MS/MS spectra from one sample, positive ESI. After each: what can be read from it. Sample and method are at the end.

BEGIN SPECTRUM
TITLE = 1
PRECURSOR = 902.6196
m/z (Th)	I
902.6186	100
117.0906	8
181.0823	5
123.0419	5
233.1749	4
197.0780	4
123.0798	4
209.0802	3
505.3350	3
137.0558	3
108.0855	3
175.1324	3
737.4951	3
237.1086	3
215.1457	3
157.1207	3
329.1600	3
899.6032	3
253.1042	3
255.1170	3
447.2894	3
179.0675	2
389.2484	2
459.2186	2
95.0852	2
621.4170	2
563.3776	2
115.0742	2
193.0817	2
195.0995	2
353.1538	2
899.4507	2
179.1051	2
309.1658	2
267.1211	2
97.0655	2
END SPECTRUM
By mass alone: 97.0655 C6H9O+, 95.0852 C7H11+. Retention time: 635 s.

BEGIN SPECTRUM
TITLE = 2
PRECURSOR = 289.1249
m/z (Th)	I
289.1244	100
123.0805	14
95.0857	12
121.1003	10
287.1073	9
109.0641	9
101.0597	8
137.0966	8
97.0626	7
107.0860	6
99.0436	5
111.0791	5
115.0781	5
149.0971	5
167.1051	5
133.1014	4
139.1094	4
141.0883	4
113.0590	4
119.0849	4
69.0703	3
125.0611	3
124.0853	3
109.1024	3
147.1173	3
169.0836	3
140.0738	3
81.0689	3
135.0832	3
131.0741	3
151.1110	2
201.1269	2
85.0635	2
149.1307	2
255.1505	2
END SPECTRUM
Precursor loses C6H12O6 to 109.0641. By mass alone: 137.0966 C9H13O+, 133.1014 C10H13+, 107.0860 C8H11+, 95.0857 C7H11+, 69.0703 C5H9+. Ranked ion formulas (unconfirmed): C11H22NaO7+ 0.24. Retention time: 644 s.

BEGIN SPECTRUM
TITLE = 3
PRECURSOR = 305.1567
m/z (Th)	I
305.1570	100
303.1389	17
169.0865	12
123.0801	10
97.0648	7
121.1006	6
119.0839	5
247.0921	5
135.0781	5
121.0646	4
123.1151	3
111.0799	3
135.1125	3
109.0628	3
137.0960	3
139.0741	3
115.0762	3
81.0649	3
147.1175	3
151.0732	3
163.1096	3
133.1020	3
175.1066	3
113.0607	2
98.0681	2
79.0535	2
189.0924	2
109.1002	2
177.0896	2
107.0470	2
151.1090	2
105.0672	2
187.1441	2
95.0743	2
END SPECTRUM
By mass alone: 115.0762 C6H11O2+, 113.0607 C6H9O2+. Retention time: 645 s.

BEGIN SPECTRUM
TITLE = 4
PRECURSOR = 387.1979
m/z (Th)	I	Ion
255.1182	100	C11H20NaO5+
123.0801	67	C8H11O+
97.0639	48	C6H9O+
183.0614	43	C7H12NaO4+
387.1985	38	C17H32NaO8+ precursor
123.0407	36	C5H8NaO2+
109.0636	32	C7H9O+
137.0942	21
139.0735	21
99.0438	21	C5H7O2+
93.0688	18	C7H9+
181.0845	17	C10H13O3+
115.0735	17	C6H11O2+
121.1006	15	C9H13+
179.1036	14	C9H16NaO2+
113.0595	14	C6H9O2+
237.1074	14	C11H18NaO4+
124.0845	14
133.1003	13	C10H13+
137.0579	13
111.0797	13	C7H11O+
159.1147	11
119.0848	11	C9H11+
111.0428	11	C6H7O2+
101.0595	11	C5H9O2+
179.0657	11	C8H12NaO3+
145.1021	11
177.1286	10
153.0911	10	C9H13O2+
139.1108	10	C9H15O+
385.2928	9
169.0813	9	C7H14NaO3+
237.1479	9	C14H21O3+
195.0985	8	C9H16NaO3+
79.0541	8	C6H7+
95.0464	8	C4H8NaO+
END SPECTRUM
Best ion formula, uncertain: C17H32NaO8+. This ion alone may not settle the call. Retention time: 646 s.

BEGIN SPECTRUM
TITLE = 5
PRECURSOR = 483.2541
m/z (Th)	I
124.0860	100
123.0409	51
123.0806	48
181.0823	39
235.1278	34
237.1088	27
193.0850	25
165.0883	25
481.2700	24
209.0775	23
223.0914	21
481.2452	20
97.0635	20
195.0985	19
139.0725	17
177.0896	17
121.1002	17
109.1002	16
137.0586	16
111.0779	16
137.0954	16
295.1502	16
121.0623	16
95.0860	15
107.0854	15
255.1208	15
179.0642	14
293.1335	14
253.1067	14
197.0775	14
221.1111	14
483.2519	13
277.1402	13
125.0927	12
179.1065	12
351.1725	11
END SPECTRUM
By mass alone: 107.0854 C8H11+, 95.0860 C7H11+. Ranked ion formulas (unconfirmed): C23H40NaO9+ 0.13. Retention time: 650 s.

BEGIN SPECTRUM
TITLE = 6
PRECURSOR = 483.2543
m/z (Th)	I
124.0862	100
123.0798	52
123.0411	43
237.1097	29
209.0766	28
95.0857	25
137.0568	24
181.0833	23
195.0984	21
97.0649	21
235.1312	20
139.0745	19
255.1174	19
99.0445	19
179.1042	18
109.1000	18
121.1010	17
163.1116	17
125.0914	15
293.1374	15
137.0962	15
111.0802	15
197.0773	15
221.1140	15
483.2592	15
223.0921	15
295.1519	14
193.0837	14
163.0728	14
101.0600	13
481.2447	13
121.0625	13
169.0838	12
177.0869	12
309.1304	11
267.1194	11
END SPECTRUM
By mass alone: 121.1010 C9H13+, 95.0857 C7H11+. Retention time: 651 s.

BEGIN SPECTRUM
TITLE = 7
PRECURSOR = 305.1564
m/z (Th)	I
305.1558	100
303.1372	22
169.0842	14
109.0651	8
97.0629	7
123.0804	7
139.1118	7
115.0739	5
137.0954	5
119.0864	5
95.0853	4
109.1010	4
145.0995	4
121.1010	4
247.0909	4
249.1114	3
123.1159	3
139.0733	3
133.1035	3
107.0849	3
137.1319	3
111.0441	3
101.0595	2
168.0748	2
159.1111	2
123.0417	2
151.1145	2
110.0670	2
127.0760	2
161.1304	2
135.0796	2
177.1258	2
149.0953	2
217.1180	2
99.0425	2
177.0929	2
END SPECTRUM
By mass alone: 137.1319 C10H17+, 127.0760 C7H11O2+, 121.1010 C9H13+, 109.1010 C8H13+, 95.0853 C7H11+. Ranked ion formulas (unconfirmed): C12H26NaO7+ 0.20. Retention time: 651 s.

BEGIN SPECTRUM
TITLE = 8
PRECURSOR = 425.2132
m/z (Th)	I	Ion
124.0871	100
123.0807	61	C8H11O+
123.0419	58
237.1092	45
165.0910	38	C10H13O2+
137.0961	31	C9H13O+
179.0670	31	C8H12NaO3+
109.1017	26	C8H13+
181.0817	26	C8H14NaO3+
139.0732	25
235.1305	24
97.0650	24	C6H9O+
295.1495	23	C14H24NaO5+
255.1208	22
109.0655	22	C7H9O+
95.0852	22	C7H11+
125.0937	21	C6H14NaO+
423.2354	21
163.1124	20	C11H15O+
183.0648	20	C9H11O4+
293.1364	20	C14H22NaO5+
111.0812	19	C7H11O+
193.0834	19
123.1171	19	C9H15+
425.2130	18	C20H34NaO8+ precursor
113.0598	17	C6H9O2+
179.1042	17
177.0886	17
223.0928	16	C10H16NaO4+
121.0999	16	C9H13+
209.0796	15	C11H13O4+
423.1915	15
219.1371	15	C14H19O2+
141.0896	14	C8H13O2+
267.1213	14
195.0991	14
END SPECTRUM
Best ion formula, uncertain: C20H34NaO8+. The call may need more than this one scan. Retention time: 654 s.

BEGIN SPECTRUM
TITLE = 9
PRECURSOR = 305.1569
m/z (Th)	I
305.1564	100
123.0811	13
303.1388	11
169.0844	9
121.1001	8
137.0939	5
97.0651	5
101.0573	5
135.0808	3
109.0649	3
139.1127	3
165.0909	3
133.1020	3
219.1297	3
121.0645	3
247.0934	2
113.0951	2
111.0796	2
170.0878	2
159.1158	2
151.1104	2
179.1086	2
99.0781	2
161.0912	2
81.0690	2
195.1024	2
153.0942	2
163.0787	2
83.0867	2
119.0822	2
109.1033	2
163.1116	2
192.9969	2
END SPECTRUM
By mass alone: 123.0811 C8H11O+, 83.0867 C6H11+. Retention time: 655 s.

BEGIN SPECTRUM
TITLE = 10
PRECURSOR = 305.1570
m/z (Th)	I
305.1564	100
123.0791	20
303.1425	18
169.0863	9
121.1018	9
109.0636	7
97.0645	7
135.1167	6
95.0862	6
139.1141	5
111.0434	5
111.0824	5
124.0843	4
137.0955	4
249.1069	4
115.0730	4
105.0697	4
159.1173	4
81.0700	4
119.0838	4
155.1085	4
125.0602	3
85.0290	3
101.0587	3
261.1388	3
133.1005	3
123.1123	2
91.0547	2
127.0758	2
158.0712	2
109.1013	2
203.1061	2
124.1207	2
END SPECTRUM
By mass alone: 135.1167 C10H15+, 127.0758 C7H11O2+, 125.0602 C7H9O2+, 121.1018 C9H13+, 109.1013 C8H13+, 105.0697 C8H9+, 95.0862 C7H11+, 85.0290 C4H5O2+, 81.0700 C6H9+. Ranked ion formulas (unconfirmed): C14H25O7+ 0.45. Retention time: 656 s.

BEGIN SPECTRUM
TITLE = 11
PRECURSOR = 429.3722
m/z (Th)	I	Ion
165.0900	100	C10H13O2+
123.0792	19	C8H11O+
124.0857	19
164.0829	15
177.0904	13	C11H13O2+
205.1208	11	C13H17O2+
139.0743	9	C8H11O2+
166.0934	9
163.1126	9
137.0949	8	C9H13O+
191.1067	8	C12H15O2+
179.1054	7	C11H15O2+
97.0647	7	C6H9O+
209.0803	6
149.0954	6	C10H13O+
95.0853	6	C7H11+
137.0591	6	C8H9O2+
135.0784	6	C9H11O+
123.0402	6
121.1008	6	C9H13+
429.3781	6
219.1384	5	C14H19O2+
201.1281	5	C14H17O+
121.0633	5	C8H9O+
119.0850	5	C9H11+
181.0836	5
175.1101	5	C12H15O+
197.0775	5
133.1003	4	C10H13+
195.0990	4
193.1195	4	C12H17O2+
109.1011	4	C8H13+
END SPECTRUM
Best ion formula, uncertain: C29H49O2+. Retention time: 658 s.
Chance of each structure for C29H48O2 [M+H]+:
  CC(C)=CCCC(C)CCCC(C)CCCC1(C)CCc2c(C)c(O)c(C)c(C)c2O1, p=0.30
  CC(=CCC1=C(C)C(=O)C(C)=C(C)C1=O)CCCC(C)CCCC(C)CCCC(C)C, p=0.03
  none of these, p=0.67

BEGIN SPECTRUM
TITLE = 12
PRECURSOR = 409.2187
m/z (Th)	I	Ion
124.0859	100
123.0802	46	C8H11O+
137.0936	27	C7H14NaO+
409.2183	27	C20H34NaO7+ precursor
223.0921	24	C10H16NaO4+
407.2369	24
193.0838	22
349.1592	22	C17H26NaO6+ (loss of C3H8O)
351.1788	21
179.0673	21	C8H12NaO3+
109.1000	21	C8H13+
237.1105	20
277.1398	19	C14H22NaO4+
135.1152	17
123.0419	17
407.2016	17
235.1281	16	C12H20NaO3+
123.1168	16	C9H15+
209.0782	16
293.1328	16	C14H22NaO5+
97.0643	15	C6H9O+
177.0883	15	C9H14NaO2+
113.0589	14	C6H9O2+
125.0917	14
111.0794	13	C7H11O+
121.0993	13
179.1021	12	C9H16NaO2+
335.1822	12
125.0573	12	C5H10NaO2+
251.1262	11
165.0909	11	C10H13O2+
99.0424	11
161.0953	10	C11H13O+
349.1979	10	C18H30NaO5+ (loss of C2H4O2)
133.1009	10	C10H13+
195.1021	10	C11H15O3+
END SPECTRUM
Best ion formula, uncertain: C20H34NaO7+. The call may need more than this one scan. Retention time: 668 s.

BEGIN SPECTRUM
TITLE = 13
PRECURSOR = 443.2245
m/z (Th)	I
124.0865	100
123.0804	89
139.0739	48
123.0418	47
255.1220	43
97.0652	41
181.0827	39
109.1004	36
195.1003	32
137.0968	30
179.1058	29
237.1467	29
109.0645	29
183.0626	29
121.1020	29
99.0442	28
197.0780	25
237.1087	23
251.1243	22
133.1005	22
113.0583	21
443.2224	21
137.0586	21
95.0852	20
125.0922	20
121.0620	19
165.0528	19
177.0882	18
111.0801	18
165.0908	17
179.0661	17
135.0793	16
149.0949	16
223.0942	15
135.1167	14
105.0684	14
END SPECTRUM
By mass alone: 137.0968 C9H13O+, 135.1167 C10H15+, 121.1020 C9H13+, 95.0852 C7H11+. Ranked ion formulas (unconfirmed): C20H36NaO9+ 0.13. Retention time: 669 s.

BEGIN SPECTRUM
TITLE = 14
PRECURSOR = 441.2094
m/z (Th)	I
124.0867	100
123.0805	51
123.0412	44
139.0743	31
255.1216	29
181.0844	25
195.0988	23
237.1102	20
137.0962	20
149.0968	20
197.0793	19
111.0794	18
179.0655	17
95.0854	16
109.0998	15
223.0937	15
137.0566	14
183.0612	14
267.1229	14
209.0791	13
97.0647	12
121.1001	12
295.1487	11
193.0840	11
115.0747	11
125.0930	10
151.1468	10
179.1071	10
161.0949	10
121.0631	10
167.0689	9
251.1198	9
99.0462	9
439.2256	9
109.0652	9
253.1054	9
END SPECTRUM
Precursor loses C6H10O4 to 295.1487. By mass alone: 95.0854 C7H11+. Ranked ion formulas (unconfirmed): C20H34NaO9+ 0.09. Retention time: 671 s.

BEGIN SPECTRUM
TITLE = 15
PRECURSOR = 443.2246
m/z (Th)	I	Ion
124.0863	100
123.0797	51	C8H11O+
255.1201	44	C13H19O5+
97.0648	36	C6H9O+
181.0830	32
123.0413	31
179.1033	25
125.0930	24
237.1084	23
137.0943	22	C9H13O+
183.0603	21
197.0789	20	C10H13O4+
137.0569	20
139.0753	19	C8H11O2+
443.2274	18	C22H35O9+ precursor
101.0614	17
121.1000	17	C9H13+
149.0952	17	C10H13O+
179.0670	17
165.0918	16	C10H13O2+
193.0837	16	C11H13O3+
113.0584	15	C6H9O2+
235.1280	15
195.0959	14
295.1500	14	C16H23O5+
109.1018	14	C8H13+
251.1272	14	C14H19O4+
237.1451	13	C14H21O3+
109.0637	12	C7H9O+
209.0766	12
151.0732	12	C9H11O2+
135.1185	12
441.2086	12
151.1510	11
133.1013	11	C10H13+
121.0621	11
END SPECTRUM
Best ion formula, uncertain: C22H35O9+. The call may need more than this one scan. Retention time: 673 s.

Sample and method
Organism or sample type: Homo sapiens
Acquired on: maXis
Extract: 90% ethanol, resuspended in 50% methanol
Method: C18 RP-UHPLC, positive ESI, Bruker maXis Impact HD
Material: feces (swab extract)
Study: feeding study
